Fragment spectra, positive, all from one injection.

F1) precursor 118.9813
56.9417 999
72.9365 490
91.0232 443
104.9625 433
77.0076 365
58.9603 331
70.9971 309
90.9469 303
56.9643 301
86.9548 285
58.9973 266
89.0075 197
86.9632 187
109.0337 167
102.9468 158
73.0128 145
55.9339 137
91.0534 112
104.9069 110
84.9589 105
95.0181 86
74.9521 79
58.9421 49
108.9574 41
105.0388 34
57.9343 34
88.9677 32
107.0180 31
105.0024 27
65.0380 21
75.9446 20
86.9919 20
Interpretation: Likely inorganic or metal-containing ion. Estimated probability 0.80. It comes off at 1036 s.

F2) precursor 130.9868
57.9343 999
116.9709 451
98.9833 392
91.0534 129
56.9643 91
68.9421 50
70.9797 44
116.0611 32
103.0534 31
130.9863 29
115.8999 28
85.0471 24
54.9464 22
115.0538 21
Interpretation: Likely inorganic or metal-containing ion. Estimated probability 0.80. It comes off at 1020 s.

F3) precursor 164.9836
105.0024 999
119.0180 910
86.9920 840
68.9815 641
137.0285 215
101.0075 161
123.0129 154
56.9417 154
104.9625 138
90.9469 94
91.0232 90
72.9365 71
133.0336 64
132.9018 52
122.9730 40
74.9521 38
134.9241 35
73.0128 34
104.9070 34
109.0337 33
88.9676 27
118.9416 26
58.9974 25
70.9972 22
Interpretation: Likely inorganic or metal-containing ion. Estimated probability 0.80. It comes off at 1031 s.

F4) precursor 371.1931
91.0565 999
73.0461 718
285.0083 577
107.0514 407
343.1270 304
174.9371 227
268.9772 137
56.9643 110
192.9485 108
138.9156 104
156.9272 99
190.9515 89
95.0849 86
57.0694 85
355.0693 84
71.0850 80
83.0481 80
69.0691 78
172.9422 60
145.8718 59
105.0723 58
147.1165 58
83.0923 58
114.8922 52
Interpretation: Likely metal adduct ion. Estimated probability 0.94. It comes off at 1012 s.

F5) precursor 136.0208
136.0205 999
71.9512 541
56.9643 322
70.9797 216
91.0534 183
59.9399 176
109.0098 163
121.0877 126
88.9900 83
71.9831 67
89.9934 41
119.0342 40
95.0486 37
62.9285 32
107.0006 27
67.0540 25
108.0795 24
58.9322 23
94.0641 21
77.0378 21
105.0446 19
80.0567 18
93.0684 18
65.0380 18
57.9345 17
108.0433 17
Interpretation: Ion formula probably C7H6NS+. This spectrum alone may not be enough to confirm it. It comes off at 1024 s.

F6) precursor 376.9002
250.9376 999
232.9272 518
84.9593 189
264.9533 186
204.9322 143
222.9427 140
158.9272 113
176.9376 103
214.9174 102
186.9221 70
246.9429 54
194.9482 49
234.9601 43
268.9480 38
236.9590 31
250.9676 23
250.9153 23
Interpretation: Likely inorganic or metal-containing ion. Estimated probability 0.80. It comes off at 1033 s.

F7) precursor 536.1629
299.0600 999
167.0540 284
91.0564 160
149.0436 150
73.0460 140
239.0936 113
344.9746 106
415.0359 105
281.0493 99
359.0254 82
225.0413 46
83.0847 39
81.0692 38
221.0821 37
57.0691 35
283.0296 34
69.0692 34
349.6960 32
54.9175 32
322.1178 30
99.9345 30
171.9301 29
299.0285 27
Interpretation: Likely siloxane background ion. Estimated probability 0.95. It comes off at 1018 s.

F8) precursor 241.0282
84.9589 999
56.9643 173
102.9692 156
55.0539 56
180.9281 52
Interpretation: Likely inorganic or metal-containing ion. Estimated probability 0.65. It comes off at 1036 s.

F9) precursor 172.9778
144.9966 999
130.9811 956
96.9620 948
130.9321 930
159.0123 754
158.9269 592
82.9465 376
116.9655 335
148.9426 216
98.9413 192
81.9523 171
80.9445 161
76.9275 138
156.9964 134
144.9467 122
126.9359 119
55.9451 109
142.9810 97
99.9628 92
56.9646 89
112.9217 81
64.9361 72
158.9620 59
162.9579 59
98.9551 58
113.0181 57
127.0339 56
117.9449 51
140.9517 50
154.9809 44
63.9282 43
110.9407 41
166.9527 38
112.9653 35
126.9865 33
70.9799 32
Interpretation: Likely inorganic or metal-containing ion. Estimated probability 0.80. It comes off at 1034 s.

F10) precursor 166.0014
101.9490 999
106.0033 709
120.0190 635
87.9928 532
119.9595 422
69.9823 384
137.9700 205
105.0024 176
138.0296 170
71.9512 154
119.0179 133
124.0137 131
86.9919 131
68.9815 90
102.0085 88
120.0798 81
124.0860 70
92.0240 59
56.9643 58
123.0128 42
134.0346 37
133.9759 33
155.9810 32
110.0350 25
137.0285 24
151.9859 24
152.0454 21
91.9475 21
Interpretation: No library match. No confident formula. Mass differences fit C2H4 to 137.9700, C2H6O to 119.9595. It comes off at 1031 s.

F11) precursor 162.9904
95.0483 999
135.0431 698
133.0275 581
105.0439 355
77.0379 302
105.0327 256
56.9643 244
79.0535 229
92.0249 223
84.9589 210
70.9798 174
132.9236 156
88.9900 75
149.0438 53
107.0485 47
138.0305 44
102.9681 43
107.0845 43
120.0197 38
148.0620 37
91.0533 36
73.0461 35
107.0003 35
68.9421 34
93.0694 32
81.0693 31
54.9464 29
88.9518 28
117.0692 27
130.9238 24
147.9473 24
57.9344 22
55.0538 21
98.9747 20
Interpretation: Probably not a sample metabolite as such: calcium adduct ion, CaC3H7O5+. Estimated probability 0.51. It comes off at 1025 s.

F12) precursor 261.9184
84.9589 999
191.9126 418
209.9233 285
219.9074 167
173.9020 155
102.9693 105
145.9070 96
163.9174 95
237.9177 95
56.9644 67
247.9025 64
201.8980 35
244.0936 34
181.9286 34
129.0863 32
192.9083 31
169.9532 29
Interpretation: Likely inorganic or metal-containing ion. Estimated probability 0.65. It comes off at 1038 s.

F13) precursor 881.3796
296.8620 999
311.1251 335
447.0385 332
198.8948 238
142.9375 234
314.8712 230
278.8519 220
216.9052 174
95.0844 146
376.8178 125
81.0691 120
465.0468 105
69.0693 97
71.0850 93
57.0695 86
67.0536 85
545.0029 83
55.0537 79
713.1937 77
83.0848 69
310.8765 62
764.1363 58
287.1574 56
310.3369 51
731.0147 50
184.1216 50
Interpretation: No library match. No confident formula. Fragments with one fitting formula: 95.0844 C7H11+, 83.0848 C6H11+, 81.0691 C6H9+, 71.0850 C5H11+, 69.0693 C5H9+, 67.0536 C5H7+, 57.0695 C4H9+, 55.0537 C4H7+. It comes off at 1013 s.

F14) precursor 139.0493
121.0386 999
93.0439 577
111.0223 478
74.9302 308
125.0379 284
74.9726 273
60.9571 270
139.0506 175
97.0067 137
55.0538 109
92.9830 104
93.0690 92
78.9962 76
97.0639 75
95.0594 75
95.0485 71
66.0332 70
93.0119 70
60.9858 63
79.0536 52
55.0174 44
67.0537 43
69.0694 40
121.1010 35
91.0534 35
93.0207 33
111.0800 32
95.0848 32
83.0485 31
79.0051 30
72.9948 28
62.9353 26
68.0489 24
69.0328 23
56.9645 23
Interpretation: C6H7N2O2+; most likely C6H6N2O2 as [M+H]+. No structure assigned. It comes off at 1025 s.

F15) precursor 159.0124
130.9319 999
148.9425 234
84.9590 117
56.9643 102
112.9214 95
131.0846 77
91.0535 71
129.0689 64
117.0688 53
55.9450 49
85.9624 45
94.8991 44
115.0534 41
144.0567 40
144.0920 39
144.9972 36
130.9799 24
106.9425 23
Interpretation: Likely inorganic or metal-containing ion. Estimated probability 0.65. It comes off at 1029 s.

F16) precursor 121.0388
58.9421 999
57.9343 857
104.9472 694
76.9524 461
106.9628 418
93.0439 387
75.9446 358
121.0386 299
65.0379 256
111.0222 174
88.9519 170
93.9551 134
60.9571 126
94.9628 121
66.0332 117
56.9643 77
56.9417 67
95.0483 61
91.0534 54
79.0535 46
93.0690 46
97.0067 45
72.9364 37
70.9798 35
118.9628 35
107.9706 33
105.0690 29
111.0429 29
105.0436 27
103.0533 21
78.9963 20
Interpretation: Ion formula probably C6H5N2O+. This ion alone may not settle the call. Some main peaks are unassigned, so the spectrum may be mixed. It comes off at 1010 s.

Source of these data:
Mass spectrometer: Orbitrap Fusion Lumos
Study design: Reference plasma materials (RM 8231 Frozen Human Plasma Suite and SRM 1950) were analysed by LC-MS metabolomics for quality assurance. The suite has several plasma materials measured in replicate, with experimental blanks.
Run type: blank
Method: C18 HSS T3, positive mode
Study: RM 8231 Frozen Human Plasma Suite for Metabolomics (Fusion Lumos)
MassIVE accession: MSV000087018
